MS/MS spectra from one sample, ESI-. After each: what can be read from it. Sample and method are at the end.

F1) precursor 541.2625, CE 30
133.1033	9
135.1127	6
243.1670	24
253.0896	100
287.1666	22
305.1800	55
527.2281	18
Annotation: Low-mass fragments fit 135.1127 C5H15N2O2-, 133.1033 C10H13-. tR 2.4 min.

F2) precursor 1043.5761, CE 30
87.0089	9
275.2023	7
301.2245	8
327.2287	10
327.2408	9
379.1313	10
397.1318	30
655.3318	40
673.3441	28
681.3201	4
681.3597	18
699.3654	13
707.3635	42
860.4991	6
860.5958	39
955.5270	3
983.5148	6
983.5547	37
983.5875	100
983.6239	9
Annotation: Mass differences fit C2H4O2 to 983.5547. Low-mass fragments fit 87.0089 C3H3O3-. tR 2.4 min.

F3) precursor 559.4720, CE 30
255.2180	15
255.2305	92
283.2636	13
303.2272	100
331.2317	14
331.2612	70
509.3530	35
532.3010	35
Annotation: Best ion formula, uncertain: C34H64NaO4-. This ion alone may not settle the call. The spectrum may be mixed. tR 2.4 min.

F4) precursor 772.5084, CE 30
293.1741	2	C17H25O4-
325.1996	5	C18H29O5-
464.3120	1	C23H47NO6P-
628.4247	1	C38H61O5P-•
698.4949	2
698.5355	1
770.0460	1
772.5107	100	C41H75NO10P- precursor
Annotation: Tentatively CCCCCCCCCCCCCCCCC=COCC(COP(=O)(O)OCCN)OC(=O)CC=CCC1C(O)CC(O)C1C=CC(O)CCCCC or a related isomer (C41H76NO10P, [M-H]-). Class: Glycerophospholipids. Confidence 0.51. tR 2.4 min.
Possible structures for C41H76NO10P [M-H]- (probability): CCCCCCCCCCCCCCCCC=COCC(COP(=O)(O)OCCN)OC(=O)CC=CCC1C(O)CC(O)C1C=CC(O)CCCCC: 39%; CCCCCCCCCCCCCCCCC=COC(COC(=O)CC=CCC1C(O)CC(O)C1C=CC(O)CCCCC)COP(=O)(O)OCCN: 27%; something else: 34%

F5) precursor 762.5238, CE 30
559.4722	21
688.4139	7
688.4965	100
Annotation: Best ion formula, uncertain: C40H77NO10P-. This ion alone may not settle the call. tR 2.4 min.

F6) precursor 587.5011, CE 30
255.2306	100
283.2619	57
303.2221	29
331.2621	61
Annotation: Best ion formula, uncertain: C38H67O4-. A better scan would help confirm this. tR 2.4 min.

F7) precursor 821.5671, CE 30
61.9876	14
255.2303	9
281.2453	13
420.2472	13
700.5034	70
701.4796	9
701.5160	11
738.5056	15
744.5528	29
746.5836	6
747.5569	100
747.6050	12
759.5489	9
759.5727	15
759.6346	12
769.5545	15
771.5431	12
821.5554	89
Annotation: Best ion formula, uncertain: C47H82O9P-. tR 2.4 min.

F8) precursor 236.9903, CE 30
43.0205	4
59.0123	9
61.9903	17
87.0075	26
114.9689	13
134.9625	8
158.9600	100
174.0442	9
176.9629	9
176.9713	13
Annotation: Reads as inorganic or metal-containing ion. Confidence 0.80. tR 2.4 min.

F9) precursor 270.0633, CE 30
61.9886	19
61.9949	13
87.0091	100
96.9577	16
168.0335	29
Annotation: Low-mass fragments fit 87.0091 C3H3O3-. tR 2.4 min.

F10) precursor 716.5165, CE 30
253.2174	34	C16H29O2-
255.2375	2
656.3304	14
716.5236	100	C39H75NO8P- precursor
Annotation: Probably PE 34:1, C39H76NO8P, as [M-H]-. A better scan would help confirm this. Confidence 0.83. tR 2.4 min.

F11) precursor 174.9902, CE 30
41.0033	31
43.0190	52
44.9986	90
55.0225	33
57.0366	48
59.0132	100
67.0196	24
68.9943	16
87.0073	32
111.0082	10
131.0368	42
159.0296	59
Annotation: Low-mass fragments fit 111.0082 C5H3O3-, 59.0132 C2H3O2-, 43.0190 C2H3O-, 41.0033 C2HO-. The spectrum may be mixed. tR 2.4 min.

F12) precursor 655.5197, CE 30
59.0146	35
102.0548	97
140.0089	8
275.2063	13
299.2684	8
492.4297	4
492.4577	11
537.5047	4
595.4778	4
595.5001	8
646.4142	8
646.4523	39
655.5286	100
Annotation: Low-mass fragments fit 102.0548 C4H8NO2-, 59.0146 C2H3O2-. tR 2.4 min.

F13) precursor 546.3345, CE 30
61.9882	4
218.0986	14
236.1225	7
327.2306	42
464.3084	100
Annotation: Formula candidates: C30H48N3O4S- (score 0.08, explains 100%). tR 2.4 min.

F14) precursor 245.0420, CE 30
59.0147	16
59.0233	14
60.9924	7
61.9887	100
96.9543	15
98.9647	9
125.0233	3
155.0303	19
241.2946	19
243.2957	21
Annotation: Low-mass fragments fit 59.0147 C2H3O2-. The spectrum may be mixed. tR 2.4 min.

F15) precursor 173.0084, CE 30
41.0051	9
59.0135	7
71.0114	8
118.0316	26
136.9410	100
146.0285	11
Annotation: Likely formula C6H6O6 ([M-H]-, ion C6H5O6-). Much of the strong signal is not assigned to this ion. tR 2.4 min.

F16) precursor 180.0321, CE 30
79.9573	11
96.9599	100	HO4S- loss of C5H9N
180.0300	15
Annotation: Best ion formula, uncertain: C5H10NO4S-. A better scan would help confirm this. Confidence 0.70. tR 2.4 min.

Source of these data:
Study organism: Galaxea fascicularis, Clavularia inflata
Acquired on: ABI Sciex 6600 TripleTOF
Run details: time: 72 h; treatment: control (27 °C); material: whole coral holobiont; method: HILIC, negative mode; chromatography: HILIC; ACQUITY UPLC BEH Amide (100 x 2.1mm,1.7um)
Dataset: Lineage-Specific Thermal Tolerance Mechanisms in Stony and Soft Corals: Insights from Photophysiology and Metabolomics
